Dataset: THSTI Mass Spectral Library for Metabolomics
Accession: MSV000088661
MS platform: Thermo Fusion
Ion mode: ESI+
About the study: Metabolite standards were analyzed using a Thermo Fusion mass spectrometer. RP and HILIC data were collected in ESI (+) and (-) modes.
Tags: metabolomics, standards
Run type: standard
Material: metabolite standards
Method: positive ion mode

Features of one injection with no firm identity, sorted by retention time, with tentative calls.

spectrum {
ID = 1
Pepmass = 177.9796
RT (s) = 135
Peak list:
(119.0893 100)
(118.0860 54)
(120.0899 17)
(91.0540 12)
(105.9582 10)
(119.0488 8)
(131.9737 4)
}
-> Not annotated.

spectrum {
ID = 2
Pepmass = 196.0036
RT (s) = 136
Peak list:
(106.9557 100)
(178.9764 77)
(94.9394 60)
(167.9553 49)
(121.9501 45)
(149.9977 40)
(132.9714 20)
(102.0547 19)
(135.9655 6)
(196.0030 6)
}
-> Reads as inorganic or metal-containing ion. (p = 0.80)

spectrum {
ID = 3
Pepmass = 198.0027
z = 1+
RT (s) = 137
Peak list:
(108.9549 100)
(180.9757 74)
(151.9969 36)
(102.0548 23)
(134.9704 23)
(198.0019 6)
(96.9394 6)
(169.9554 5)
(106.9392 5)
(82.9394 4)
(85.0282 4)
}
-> Reads as inorganic or metal-containing ion. (p = 0.80)
